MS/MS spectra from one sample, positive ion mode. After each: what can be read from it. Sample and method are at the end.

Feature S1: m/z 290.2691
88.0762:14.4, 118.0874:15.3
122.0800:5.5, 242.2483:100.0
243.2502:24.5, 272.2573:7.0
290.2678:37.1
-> Likely formula C16H35NO3 ([M+H]+, ion C16H36NO3+). Class: Organonitrogen compounds. Estimated probability 0.81. Retention 351 s.
Assigned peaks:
  88.0762 C4H10NO+
  242.2483 C15H32NO+ (loss of CH4O2)
  272.2573 C16H34NO2+ (loss of H2O)
  290.2678 C16H36NO3+ precursor
Ranked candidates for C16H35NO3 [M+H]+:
  46% N,N-bis(2-hydroxyethyl)dodecan-1-amine oxide, CCCCCCCCCCCC[N+]([O-])(CCO)CCO
  54% other

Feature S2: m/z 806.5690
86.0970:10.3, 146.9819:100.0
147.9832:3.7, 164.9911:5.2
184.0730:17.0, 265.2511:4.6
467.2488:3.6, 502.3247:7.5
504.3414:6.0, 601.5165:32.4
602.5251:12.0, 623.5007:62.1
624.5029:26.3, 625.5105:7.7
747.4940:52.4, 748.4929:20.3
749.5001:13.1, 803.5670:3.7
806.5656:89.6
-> Ion formula probably C44H82NNaO8P+. Estimated probability 0.74. Retention 484 s.
Assigned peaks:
  86.0970 C5H12N+
  146.9819 C2H5NaO4P+
  265.2511 C16H34NaO+
  502.3247 C24H50NNaO6P+
  504.3414 C24H52NNaO6P+
  747.4940 C41H73NaO8P+ (loss of C3H9N)
  748.4929 C40H72NNaO8P+ (loss of C4H10)
  806.5656 C44H82NNaO8P+ precursor

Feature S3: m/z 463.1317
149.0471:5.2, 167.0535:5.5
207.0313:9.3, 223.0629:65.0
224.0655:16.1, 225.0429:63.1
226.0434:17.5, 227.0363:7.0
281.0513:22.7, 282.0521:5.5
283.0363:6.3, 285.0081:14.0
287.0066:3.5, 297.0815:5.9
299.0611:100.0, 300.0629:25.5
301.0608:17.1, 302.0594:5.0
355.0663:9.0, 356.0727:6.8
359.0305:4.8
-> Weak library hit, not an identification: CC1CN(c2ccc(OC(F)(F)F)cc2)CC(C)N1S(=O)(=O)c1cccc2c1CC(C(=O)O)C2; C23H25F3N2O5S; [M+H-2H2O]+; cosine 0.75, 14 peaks. Retention 496 s.

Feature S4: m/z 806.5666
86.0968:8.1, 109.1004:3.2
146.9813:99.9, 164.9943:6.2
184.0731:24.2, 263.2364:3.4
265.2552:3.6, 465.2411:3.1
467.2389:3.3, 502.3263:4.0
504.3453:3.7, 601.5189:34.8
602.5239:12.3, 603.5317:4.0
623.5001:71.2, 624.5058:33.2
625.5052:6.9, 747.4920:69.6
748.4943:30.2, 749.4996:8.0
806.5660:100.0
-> Ion formula probably C44H82NNaO8P+. Class: Glycerophospholipids. Estimated probability 0.74. Retention 520 s.
Assigned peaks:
  86.0968 C5H12N+
  146.9813 C2H5NaO4P+
  502.3263 C24H50NNaO6P+
  747.4920 C41H73NaO8P+ (loss of C3H9N)
  806.5660 C44H82NNaO8P+ precursor

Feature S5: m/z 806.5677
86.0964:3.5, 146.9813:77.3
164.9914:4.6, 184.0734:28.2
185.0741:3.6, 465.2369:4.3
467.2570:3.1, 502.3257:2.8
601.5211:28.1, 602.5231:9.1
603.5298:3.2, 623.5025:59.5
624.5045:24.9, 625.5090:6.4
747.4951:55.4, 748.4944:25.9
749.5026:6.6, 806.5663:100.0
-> Ion formula probably C44H82NNaO8P+. Class: Glycerophospholipids. Estimated probability 0.74. Retention 553 s.
Assigned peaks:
  86.0964 C5H12N+
  146.9813 C2H5NaO4P+
  164.9914 C2H7NaO5P+
  465.2369 C23H39NaO6P+
  467.2570 C25H40O6P+
  601.5211 C39H69O4+
  747.4951 C41H73NaO8P+ (loss of C3H9N)
  806.5663 C44H82NNaO8P+ precursor

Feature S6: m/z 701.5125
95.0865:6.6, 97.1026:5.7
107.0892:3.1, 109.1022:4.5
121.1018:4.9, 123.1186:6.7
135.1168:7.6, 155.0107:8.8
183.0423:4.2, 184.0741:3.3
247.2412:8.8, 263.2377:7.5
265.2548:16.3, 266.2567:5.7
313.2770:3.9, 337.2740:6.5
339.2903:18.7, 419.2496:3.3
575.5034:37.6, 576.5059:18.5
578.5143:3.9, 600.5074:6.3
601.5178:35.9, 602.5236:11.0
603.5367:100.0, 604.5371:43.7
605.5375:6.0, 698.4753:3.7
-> Likely formula C39H73O8P ([M+H]+, ion C39H74O8P+). Class: Glycerophospholipids. Estimated probability 0.98. Retention 568 s.
Assigned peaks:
  95.0865 C7H11+
  121.1018 C9H13+
  135.1168 C10H15+
  155.0107 C3H8O5P+
  183.0423 C5H12O5P+
  247.2412 C18H31+
  263.2377 C18H31O+
  337.2740 C21H37O3+
  339.2903 C21H39O3+
  575.5034 C37H67O4+
  601.5178 C39H69O4+ (loss of H5O4P)
  603.5367 C39H71O4+ (loss of H3PO4)

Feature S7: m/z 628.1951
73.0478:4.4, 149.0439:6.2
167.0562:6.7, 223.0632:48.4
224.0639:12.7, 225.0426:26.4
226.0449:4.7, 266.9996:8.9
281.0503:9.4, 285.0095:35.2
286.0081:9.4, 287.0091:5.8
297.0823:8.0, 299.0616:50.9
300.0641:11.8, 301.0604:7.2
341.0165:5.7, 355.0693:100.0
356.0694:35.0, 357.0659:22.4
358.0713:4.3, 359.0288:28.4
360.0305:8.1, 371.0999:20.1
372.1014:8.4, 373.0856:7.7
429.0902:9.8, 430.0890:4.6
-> Reads as siloxane background ion. Estimated probability 0.95. Retention 571 s.

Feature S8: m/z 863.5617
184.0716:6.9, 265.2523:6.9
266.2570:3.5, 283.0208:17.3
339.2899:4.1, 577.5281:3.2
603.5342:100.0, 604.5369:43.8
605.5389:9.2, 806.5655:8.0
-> Likely formula C45H83O13P ([M+H]+, ion C45H84O13P+). Estimated probability 0.81. Retention 574 s.
Assigned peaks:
  265.2523 C18H33O+
  283.0208 C8H12O9P+
  339.2899 C21H39O3+
  603.5342 C39H71O4+

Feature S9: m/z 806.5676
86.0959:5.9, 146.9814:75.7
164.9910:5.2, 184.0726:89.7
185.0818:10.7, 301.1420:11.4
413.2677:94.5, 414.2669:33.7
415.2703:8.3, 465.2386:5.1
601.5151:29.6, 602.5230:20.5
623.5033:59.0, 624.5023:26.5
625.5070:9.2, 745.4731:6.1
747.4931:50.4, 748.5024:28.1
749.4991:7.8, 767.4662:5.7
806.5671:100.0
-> A weak lead: PC 38:6, C46H80NO8P, [M+H]+. Estimated probability 0.70. Retention 583 s.
Assigned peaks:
  86.0959 C5H12N+
  184.0726 C5H15NO4P+
  185.0818 C9H13O4+
  301.1420 C11H26O7P+
  465.2386 C25H38O6P+
  747.4931 C43H72O8P+ (loss of C3H9N)
  748.5024 C43H73O8P+•
  806.5671 C46H81NO8P+ precursor

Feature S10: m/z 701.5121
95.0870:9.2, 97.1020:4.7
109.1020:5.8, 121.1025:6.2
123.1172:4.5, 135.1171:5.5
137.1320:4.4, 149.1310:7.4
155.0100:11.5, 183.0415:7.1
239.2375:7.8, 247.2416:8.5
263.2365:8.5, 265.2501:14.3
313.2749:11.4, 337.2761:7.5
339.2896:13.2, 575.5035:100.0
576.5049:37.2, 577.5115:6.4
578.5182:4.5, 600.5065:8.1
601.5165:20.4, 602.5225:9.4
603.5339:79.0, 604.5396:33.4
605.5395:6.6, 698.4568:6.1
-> Tentatively CCCCCC=CCC=CCCCCCCCC(=O)OCC(COP(=O)(O)OCC)OC(=O)CCCCCCCCCCCCCCC or a related isomer (C39H73O8P, [M+H]+). Estimated probability 0.53. Retention 599 s.
Assigned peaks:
  97.1020 C7H13+
  109.1020 C8H13+
  123.1172 C9H15+
  135.1171 C10H15+
  137.1320 C10H17+
  155.0100 C3H8O5P+
  183.0415 C5H12O5P+
  239.2375 C16H31O+
  247.2416 C18H31+
  263.2365 C18H31O+
  313.2749 C19H37O3+
  339.2896 C21H39O3+
  575.5035 C37H67O4+
  601.5165 C39H69O4+ (loss of H5O4P)
  603.5339 C39H71O4+ (loss of H3PO4)
Ranked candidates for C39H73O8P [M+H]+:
  30% 1-palmitoyl-2-linoleoyl-glycero-3-phosphoethanol, CCCCCC=CCC=CCCCCCCCC(=O)OC(COC(=O)CCCCCCCCCCCCCCC)COP(=O)(O)OCC
  14% CCCCCC=CCC=CCCCCCCCC(=O)OCC(COP(=O)(O)OCC)OC(=O)CCCCCCCCCCCCCCC
  4% CCCCCC=CCC=CCCCCCCCCCC(=O)OC(COC(=O)CCCCCCCCCCCCC)COP(=O)(O)OCC
  3% CCCCCCCC=CCCCCCCCC(=O)OCC(COP(=O)(O)OCC)OC(=O)CCCCCCCC=CCCCCCCC
  49% other

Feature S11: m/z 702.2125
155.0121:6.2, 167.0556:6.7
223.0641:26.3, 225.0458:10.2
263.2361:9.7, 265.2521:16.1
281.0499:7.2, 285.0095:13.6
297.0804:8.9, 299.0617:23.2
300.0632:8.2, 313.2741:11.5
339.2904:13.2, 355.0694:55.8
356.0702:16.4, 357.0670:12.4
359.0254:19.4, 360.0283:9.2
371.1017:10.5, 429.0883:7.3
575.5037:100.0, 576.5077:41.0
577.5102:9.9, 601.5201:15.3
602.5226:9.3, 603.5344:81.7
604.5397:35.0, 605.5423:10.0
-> Reads as siloxane background ion. A better scan would help confirm this. Estimated probability 0.93. Retention 602 s.

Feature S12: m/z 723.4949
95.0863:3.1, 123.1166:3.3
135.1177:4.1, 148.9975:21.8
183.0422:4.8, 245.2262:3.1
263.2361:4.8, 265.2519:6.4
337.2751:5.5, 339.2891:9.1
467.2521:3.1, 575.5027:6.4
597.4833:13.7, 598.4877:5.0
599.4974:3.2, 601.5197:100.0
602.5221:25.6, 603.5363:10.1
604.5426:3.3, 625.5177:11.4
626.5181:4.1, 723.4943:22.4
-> Likely formula C39H73O8P ([M+Na]+, ion C39H73NaO8P+). Class: Glycerophospholipids. Estimated probability 0.81. Retention 605 s.
Assigned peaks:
  135.1177 C10H15+
  148.9975 C2H7NaO4P+
  263.2361 C18H31O+
  265.2519 C18H33O+
  337.2751 C21H37O3+
  339.2891 C21H39O3+
  601.5197 C37H70NaO4+
  625.5177 C39H70NaO4+ (loss of H3PO4)
Ranked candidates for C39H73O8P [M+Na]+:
  30% 1-palmitoyl-2-linoleoyl-glycero-3-phosphoethanol, CCCCCC=CCC=CCCCCCCCC(=O)OC(COC(=O)CCCCCCCCCCCCCCC)COP(=O)(O)OCC
  10% CCCCCC=CCC=CCCCCCCCC(=O)OCC(COP(=O)(O)OCC)OC(=O)CCCCCCCCCCCCCCC
  6% CCCCCCC=CCC=CCCCCCCCC(=O)OC(COC(=O)CCCCCCCCCCCCCC)COP(=O)(O)OCC
  5% CCCCCC=CCC=CCCCCCCCC(=O)OC(COC(=O)C(C)CCCCCCCCCCCCC)COP(=O)(O)OCC
  3% CCCCCC=CCC=CCCCCCCCCCC(=O)OC(COC(=O)CCCCCCCCCCCCC)COP(=O)(O)OCC
  46% other

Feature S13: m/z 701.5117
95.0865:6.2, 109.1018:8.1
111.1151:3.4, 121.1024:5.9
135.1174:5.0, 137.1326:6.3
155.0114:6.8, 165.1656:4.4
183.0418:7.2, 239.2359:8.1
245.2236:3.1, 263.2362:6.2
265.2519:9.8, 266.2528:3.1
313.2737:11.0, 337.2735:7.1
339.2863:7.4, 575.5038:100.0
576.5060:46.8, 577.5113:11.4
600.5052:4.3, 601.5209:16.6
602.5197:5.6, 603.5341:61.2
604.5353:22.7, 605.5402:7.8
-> Tentatively CCCCCC=CCC=CCCCCCCCC(=O)OCC(COP(=O)(O)OCC)OC(=O)CCCCCCCCCCCCCCC or a related isomer (C39H73O8P, [M+H]+). Class: Glycerophospholipids. Estimated probability 0.53. Retention 630 s.
Assigned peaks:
  95.0865 C7H11+
  109.1018 C8H13+
  135.1174 C10H15+
  137.1326 C10H17+
  155.0114 C3H8O5P+
  183.0418 C5H12O5P+
  239.2359 C16H31O+
  263.2362 C18H31O+
  265.2519 C18H33O+
  313.2737 C19H37O3+
  337.2735 C21H37O3+
  575.5038 C37H67O4+
  601.5209 C39H69O4+ (loss of H5O4P)
  603.5341 C39H71O4+ (loss of H3PO4)
Ranked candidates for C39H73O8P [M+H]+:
  30% 1-palmitoyl-2-linoleoyl-glycero-3-phosphoethanol, CCCCCC=CCC=CCCCCCCCC(=O)OC(COC(=O)CCCCCCCCCCCCCCC)COP(=O)(O)OCC
  14% CCCCCC=CCC=CCCCCCCCC(=O)OCC(COP(=O)(O)OCC)OC(=O)CCCCCCCCCCCCCCC
  4% CCCCCC=CCC=CCCCCCCCCCC(=O)OC(COC(=O)CCCCCCCCCCCCC)COP(=O)(O)OCC
  3% CCCCCCCC=CCCCCCCCC(=O)OCC(COP(=O)(O)OCC)OC(=O)CCCCCCCC=CCCCCCCC
  49% other

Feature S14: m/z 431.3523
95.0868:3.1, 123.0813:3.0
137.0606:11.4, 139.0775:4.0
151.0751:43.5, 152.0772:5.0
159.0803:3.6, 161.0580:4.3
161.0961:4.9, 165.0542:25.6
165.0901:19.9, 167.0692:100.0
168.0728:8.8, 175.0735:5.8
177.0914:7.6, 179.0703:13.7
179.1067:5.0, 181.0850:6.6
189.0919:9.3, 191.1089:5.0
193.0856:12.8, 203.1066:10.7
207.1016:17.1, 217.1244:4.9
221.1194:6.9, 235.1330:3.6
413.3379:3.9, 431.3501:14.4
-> Likely formula C28H46O3 ([M+H]+, ion C28H47O3+). Estimated probability 0.72. Retention 638 s.
Assigned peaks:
  137.0606 C8H9O2+
  151.0751 C9H11O2+
  161.0961 C11H13O+
  165.0542 C9H9O3+
  165.0901 C10H13O2+
  177.0914 C11H13O2+
  179.0703 C10H11O3+
  179.1067 C11H15O2+
  189.0919 C12H13O2+
  193.0856 C11H13O3+
  203.1066 C13H15O2+
  207.1016 C12H15O3+
  431.3501 C28H47O3+ precursor
Ranked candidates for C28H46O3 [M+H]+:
  11% CC1=C(C)C2=C(CCC(C)(CCCC(C)CCCC(C)CCCC(C)C)O2)C(=O)C1=O
  6% CC(=CCC1=C(O)C(C)=C(C)C(=O)C1=O)CCCC(C)CCCC(C)CCCC(C)C
  5% Cc1c(O)cc2c(c1C)OC(C)(CCCC(C)CCCC(C)CCCC(C)C)CC2=O
  3% Cc1c(O)cc2c(c1C=O)OC(C)(CCCC(C)CCCC(C)CCCC(C)C)CC2
  75% other

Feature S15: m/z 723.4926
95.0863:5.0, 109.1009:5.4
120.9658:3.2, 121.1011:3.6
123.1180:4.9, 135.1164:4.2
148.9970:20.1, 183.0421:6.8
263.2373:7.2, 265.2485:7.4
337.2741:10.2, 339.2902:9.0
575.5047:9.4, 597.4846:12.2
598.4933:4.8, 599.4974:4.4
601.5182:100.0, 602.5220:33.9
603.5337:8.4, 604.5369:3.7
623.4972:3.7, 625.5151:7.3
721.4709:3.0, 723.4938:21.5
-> Likely formula C39H73O8P ([M+Na]+, ion C39H73NaO8P+). Class: Glycerophospholipids. Estimated probability 0.81. Retention 638 s.
Assigned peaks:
  95.0863 C7H11+
  109.1009 C8H13+
  135.1164 C10H15+
  148.9970 C2H7NaO4P+
  263.2373 C18H31O+
  337.2741 C21H37O3+
  339.2902 C21H39O3+
  575.5047 C37H67O4+
  601.5182 C37H70NaO4+
  603.5337 C37H72NaO4+
  625.5151 C39H70NaO4+ (loss of H3PO4)
  723.4938 C39H73NaO8P+ precursor
Ranked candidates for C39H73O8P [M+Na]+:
  30% 1-palmitoyl-2-linoleoyl-glycero-3-phosphoethanol, CCCCCC=CCC=CCCCCCCCC(=O)OC(COC(=O)CCCCCCCCCCCCCCC)COP(=O)(O)OCC
  10% CCCCCC=CCC=CCCCCCCCC(=O)OCC(COP(=O)(O)OCC)OC(=O)CCCCCCCCCCCCCCC
  6% CCCCCCC=CCC=CCCCCCCCC(=O)OC(COC(=O)CCCCCCCCCCCCCC)COP(=O)(O)OCC
  5% CCCCCC=CCC=CCCCCCCCC(=O)OC(COC(=O)C(C)CCCCCCCCCCCCC)COP(=O)(O)OCC
  3% CCCCCC=CCC=CCCCCCCCCCC(=O)OC(COC(=O)CCCCCCCCCCCCC)COP(=O)(O)OCC
  46% other

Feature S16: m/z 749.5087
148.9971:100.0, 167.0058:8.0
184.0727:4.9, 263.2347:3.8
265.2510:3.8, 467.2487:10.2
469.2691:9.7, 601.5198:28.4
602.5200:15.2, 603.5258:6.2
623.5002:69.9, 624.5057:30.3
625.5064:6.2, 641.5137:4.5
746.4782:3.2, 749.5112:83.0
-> Likely formula C41H75O8P ([M+Na]+, ion C41H75NaO8P+). Estimated probability 0.95. Retention 643 s.
Assigned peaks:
  148.9971 C2H7NaO4P+
  749.5112 C41H75NaO8P+ precursor
Ranked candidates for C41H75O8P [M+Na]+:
  30% CCCCCC=CCC=CCCCCCCCC(=O)OC(COC(=O)CCCCCCCC=CCCCCCCCC)COP(=O)(O)OCC
  9% CCCCCC=CCC=CCC=CCCCCCCC(=O)OC(COC(=O)CCCCCCCCCCCCCCC)COP(=O)(O)OCC
  61% other

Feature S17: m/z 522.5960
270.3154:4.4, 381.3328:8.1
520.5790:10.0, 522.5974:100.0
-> The ion is C36H76N+. Retention 645 s.

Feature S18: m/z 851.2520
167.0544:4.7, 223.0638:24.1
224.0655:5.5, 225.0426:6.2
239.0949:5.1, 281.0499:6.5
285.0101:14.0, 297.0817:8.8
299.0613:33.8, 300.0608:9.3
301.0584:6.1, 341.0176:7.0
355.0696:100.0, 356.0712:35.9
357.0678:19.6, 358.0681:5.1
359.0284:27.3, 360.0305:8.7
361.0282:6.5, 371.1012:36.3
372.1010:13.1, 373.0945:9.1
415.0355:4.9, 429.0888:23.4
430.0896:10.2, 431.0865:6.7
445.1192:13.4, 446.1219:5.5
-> Reads as siloxane background ion. Estimated probability 0.95. Retention 655 s.

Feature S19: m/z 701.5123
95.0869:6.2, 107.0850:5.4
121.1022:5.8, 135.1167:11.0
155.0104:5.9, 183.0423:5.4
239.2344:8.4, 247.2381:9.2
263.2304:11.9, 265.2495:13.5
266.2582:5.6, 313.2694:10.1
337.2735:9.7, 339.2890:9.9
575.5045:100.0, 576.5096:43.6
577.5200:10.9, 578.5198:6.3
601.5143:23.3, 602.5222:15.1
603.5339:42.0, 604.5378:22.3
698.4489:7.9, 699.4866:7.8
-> Tentatively CCCCCC=CCC=CCCCCCCCC(=O)OCC(COP(=O)(O)OCC)OC(=O)CCCCCCCCCCCCCCC or a related isomer (C39H73O8P, [M+H]+). Class: Glycerophospholipids. Estimated probability 0.53. Retention 663 s.
Assigned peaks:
  107.0850 C8H11+
  121.1022 C9H13+
  135.1167 C10H15+
  155.0104 C3H8O5P+
  183.0423 C5H12O5P+
  337.2735 C21H37O3+
  339.2890 C21H39O3+
  575.5045 C37H67O4+
  577.5200 C37H69O4+
  603.5339 C39H71O4+ (loss of H3PO4)
Ranked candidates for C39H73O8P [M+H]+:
  30% 1-palmitoyl-2-linoleoyl-glycero-3-phosphoethanol, CCCCCC=CCC=CCCCCCCCC(=O)OC(COC(=O)CCCCCCCCCCCCCCC)COP(=O)(O)OCC
  14% CCCCCC=CCC=CCCCCCCCC(=O)OCC(COP(=O)(O)OCC)OC(=O)CCCCCCCCCCCCCCC
  4% CCCCCC=CCC=CCCCCCCCCCC(=O)OC(COC(=O)CCCCCCCCCCCCC)COP(=O)(O)OCC
  3% CCCCCCCC=CCCCCCCCC(=O)OCC(COP(=O)(O)OCC)OC(=O)CCCCCCCC=CCCCCCCC
  49% other

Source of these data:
MS platform: maXis
Run type: blank
Method: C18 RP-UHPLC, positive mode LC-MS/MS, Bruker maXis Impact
Data set: GFOP - Food - Plate22 grain complex
Keywords: Global FoodOmics, GFOP, grain, complex, metabolome, microbiome
